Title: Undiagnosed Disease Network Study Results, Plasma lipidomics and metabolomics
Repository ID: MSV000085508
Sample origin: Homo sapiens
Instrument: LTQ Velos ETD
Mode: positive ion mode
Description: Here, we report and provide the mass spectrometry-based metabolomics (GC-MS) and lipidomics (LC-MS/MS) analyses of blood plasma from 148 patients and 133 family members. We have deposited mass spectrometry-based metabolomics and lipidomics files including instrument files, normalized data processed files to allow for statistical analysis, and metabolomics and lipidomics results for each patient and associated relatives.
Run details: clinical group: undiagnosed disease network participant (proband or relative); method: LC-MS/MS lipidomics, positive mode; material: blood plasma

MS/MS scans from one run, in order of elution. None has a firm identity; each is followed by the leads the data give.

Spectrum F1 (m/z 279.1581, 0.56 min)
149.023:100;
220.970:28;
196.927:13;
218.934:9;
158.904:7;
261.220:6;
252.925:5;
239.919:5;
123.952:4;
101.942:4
Ion C16H23O4+, likely [M+H]+ of C16H22O4; structure open. Likely class: Benzene and substituted derivatives. A better scan would help confirm this. (p = 0.72).
Structure candidates for C16H22O4 [M+H]+, most likely first: Dibutyl phthalate, CCCCOC(=O)c1ccccc1C(=O)OCCCC: 0.25 | Diisobutyl phthalate, CC(C)COC(=O)c1ccccc1C(=O)OCC(C)C: 0.07 | Octyl hydrogen phthalate, CCCCCCCCOC(=O)c1ccccc1C(=O)O: 0.05 | something else: 0.63
Peak assignments: 149.023 = C8H5O3+

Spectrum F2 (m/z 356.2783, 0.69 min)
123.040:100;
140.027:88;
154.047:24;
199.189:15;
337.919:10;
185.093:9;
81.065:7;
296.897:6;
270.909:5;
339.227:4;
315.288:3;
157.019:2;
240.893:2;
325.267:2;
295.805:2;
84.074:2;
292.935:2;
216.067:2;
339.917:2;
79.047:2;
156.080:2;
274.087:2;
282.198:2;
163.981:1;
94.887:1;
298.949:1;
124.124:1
Tentative composition C20H38NO4+. A better scan would help confirm this.

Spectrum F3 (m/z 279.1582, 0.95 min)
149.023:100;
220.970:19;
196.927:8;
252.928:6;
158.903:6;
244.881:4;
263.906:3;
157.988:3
Ion C16H23O4+, likely [M+H]+ of C16H22O4; structure open. Likely class: Benzene and substituted derivatives. (p = 0.95).
Structure candidates for C16H22O4 [M+H]+, most likely first: Dibutyl phthalate, CCCCOC(=O)c1ccccc1C(=O)OCCCC: 0.30 | Diisobutyl phthalate, CC(C)COC(=O)c1ccccc1C(=O)OCC(C)C: 0.11 | MEHP, CCCCC(CC)COC(=O)c1ccccc1C(=O)O: 0.08 | Octyl hydrogen phthalate, CCCCCCCCOC(=O)c1ccccc1C(=O)O: 0.05 | something else: 0.46
Peak assignments: 149.023 = C8H5O3+

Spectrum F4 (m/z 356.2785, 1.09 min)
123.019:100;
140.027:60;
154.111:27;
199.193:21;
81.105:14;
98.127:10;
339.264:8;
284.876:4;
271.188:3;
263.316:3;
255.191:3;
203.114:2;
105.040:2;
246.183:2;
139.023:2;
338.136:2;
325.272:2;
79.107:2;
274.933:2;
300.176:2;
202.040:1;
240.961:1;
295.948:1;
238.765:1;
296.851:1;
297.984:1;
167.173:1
Tentative composition C20H38NO4+. A better scan would help confirm this. Some main peaks are unassigned, so the spectrum may be mixed.

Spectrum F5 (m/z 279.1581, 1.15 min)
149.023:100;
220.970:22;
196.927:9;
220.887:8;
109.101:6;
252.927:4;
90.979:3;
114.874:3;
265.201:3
Ion C16H23O4+, likely [M+H]+ of C16H22O4; structure open. Likely class: Benzene and substituted derivatives. (p = 0.94).
Structure candidates for C16H22O4 [M+H]+, most likely first: Dibutyl phthalate, CCCCOC(=O)c1ccccc1C(=O)OCCCC: 0.30 | Diisobutyl phthalate, CC(C)COC(=O)c1ccccc1C(=O)OCC(C)C: 0.11 | MEHP, CCCCC(CC)COC(=O)c1ccccc1C(=O)O: 0.08 | Octyl hydrogen phthalate, CCCCCCCCOC(=O)c1ccccc1C(=O)O: 0.05 | something else: 0.46
Peak assignments: 109.101 = C8H13+ | 149.023 = C8H5O3+

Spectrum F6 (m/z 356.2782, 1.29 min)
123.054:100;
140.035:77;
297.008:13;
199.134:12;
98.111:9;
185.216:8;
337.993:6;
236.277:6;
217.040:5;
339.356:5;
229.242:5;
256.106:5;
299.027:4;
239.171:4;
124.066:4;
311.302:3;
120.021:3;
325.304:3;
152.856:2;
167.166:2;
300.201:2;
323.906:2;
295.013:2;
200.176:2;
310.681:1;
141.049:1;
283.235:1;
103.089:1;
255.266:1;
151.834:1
Tentative composition C20H38NO4+. A better scan would help confirm this.

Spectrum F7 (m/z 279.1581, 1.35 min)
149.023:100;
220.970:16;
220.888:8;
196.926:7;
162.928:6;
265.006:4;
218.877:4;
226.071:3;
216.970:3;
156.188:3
Ion C16H23O4+, likely [M+H]+ of C16H22O4; structure open. Likely class: Benzene and substituted derivatives. (p = 0.94).
Structure candidates for C16H22O4 [M+H]+, most likely first: Dibutyl phthalate, CCCCOC(=O)c1ccccc1C(=O)OCCCC: 0.30 | Diisobutyl phthalate, CC(C)COC(=O)c1ccccc1C(=O)OCC(C)C: 0.11 | MEHP, CCCCC(CC)COC(=O)c1ccccc1C(=O)O: 0.08 | Octyl hydrogen phthalate, CCCCCCCCOC(=O)c1ccccc1C(=O)O: 0.05 | something else: 0.46
Peak assignments: 149.023 = C8H5O3+

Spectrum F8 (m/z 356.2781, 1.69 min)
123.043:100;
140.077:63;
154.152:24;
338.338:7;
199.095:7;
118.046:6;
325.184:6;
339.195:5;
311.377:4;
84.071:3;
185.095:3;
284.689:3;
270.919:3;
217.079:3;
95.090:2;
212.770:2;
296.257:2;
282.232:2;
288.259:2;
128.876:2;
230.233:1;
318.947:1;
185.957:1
Tentative composition C20H38NO4+. (p = 0.66).
Peak assignments: 123.043 = C7H7O2+ | 199.095 = C10H15O4+

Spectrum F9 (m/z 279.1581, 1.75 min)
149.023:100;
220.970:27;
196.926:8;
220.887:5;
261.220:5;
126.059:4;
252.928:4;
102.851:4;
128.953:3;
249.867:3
Ion C16H23O4+, likely [M+H]+ of C16H22O4; structure open. Likely class: Benzene and substituted derivatives. (p = 0.94).
Structure candidates for C16H22O4 [M+H]+, most likely first: Dibutyl phthalate, CCCCOC(=O)c1ccccc1C(=O)OCCCC: 0.30 | Diisobutyl phthalate, CC(C)COC(=O)c1ccccc1C(=O)OCC(C)C: 0.11 | MEHP, CCCCC(CC)COC(=O)c1ccccc1C(=O)O: 0.08 | Octyl hydrogen phthalate, CCCCCCCCOC(=O)c1ccccc1C(=O)O: 0.05 | something else: 0.46
Peak assignments: 149.023 = C8H5O3+

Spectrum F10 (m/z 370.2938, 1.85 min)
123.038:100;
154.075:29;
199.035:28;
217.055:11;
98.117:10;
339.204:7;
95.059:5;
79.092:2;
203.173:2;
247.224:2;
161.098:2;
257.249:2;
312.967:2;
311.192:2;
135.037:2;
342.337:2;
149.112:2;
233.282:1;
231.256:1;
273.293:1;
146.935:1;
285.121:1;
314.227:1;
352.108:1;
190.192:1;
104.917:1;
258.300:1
Tentative composition C21H40NO4+. A better scan would help confirm this. Some main peaks are unassigned, so the spectrum may be mixed.

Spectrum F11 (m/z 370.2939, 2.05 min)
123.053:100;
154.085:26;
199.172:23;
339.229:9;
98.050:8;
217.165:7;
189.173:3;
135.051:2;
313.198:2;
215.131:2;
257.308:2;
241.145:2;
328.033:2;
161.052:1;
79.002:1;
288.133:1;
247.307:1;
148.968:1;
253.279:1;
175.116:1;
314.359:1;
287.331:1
Tentative composition C21H40NO4+. A better scan would help confirm this.

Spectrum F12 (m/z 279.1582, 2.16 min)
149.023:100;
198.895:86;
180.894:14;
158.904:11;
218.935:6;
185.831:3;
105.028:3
Ion C16H23O4+, likely [M+H]+ of C16H22O4; structure open.

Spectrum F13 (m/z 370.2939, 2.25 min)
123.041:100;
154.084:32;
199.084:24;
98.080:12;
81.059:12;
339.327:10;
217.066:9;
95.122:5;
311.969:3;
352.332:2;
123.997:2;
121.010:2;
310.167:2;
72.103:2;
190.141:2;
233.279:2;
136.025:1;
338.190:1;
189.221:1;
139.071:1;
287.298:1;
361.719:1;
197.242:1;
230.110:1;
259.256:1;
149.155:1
Tentative composition C21H40NO4+. A better scan would help confirm this.

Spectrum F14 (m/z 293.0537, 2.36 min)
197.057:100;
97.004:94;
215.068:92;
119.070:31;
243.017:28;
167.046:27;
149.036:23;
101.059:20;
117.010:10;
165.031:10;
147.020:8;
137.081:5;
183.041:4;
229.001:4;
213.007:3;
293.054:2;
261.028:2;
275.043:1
Likely inorganic or metal-containing ion. A better scan would help confirm this. (p = 0.78)

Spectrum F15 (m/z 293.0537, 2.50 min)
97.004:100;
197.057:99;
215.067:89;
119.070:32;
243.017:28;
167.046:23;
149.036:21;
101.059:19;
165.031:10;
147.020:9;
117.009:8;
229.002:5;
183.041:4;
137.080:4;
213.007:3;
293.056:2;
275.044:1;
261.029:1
Likely inorganic or metal-containing ion. A better scan would help confirm this. (p = 0.78)

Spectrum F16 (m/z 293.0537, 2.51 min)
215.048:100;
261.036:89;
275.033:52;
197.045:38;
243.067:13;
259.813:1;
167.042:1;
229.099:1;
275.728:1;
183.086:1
Likely inorganic or metal-containing ion. A better scan would help confirm this. (p = 0.78)
